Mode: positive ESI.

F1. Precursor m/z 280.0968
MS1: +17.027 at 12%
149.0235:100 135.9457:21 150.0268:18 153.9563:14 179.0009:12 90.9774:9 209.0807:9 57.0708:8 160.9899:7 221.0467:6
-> Tentative formulas, best first: C17H14NO3+ (score 0.51, explains 32%). The first would be C17H13NO3 as [M+H]+. tR 27.4 min. Collision energy 30.

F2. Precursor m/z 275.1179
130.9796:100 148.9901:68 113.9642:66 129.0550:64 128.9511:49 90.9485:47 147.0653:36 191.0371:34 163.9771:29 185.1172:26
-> Likely iron adduct ion: FeC11H25NO3+. tR 27.5 min. Collision energy 30.

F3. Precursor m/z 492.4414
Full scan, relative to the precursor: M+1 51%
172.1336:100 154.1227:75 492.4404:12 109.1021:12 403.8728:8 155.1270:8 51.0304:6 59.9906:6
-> Best ion formula, uncertain: C31H58NO3+. This scan alone may not settle the call. tR 27.5 min. Collision energy 30.
Fragment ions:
  492.4404 C31H58NO3+ (precursor)
  172.1336 C9H18NO2+
  154.1227 C9H16NO+
  109.1021 C8H13+

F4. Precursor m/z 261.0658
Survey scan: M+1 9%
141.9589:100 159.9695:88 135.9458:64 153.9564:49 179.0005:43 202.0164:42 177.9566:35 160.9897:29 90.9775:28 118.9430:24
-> Likely iron adduct ion: FeC9H19NO4+. tR 27.6 min. Collision energy 30.

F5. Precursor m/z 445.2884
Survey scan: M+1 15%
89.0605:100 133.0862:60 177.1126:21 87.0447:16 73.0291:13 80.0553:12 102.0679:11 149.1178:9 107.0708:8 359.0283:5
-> Not annotated. tR 27.6 min. Collision energy 30.

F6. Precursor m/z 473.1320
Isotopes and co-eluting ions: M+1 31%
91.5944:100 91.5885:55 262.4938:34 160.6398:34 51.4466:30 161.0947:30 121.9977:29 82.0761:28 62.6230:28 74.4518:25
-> Best ion formula, uncertain: C21H26KN2O8+. Another ion of the same compound would help confirm this. Some main peaks are unassigned, so the spectrum may be mixed. tR 27.6 min. Collision energy 30.

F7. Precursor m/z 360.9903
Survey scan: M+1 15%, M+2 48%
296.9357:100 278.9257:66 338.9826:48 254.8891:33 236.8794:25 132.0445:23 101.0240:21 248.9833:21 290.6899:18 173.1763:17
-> Reads as inorganic or metal-containing ion. tR 27.6 min. Collision energy 30.

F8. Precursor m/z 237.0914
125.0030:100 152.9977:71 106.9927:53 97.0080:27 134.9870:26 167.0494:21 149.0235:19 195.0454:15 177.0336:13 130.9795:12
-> No confident match or formula. The spectrum may be mixed. tR 27.6 min. Collision energy 30.

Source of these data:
Species named by the depositors: Reticulitermes speratus
Acquired on: Q Exactive
Sample metadata: tissue: Worker midgut content; isolate: WMC_MT552; organism: Reticulitermes speratus
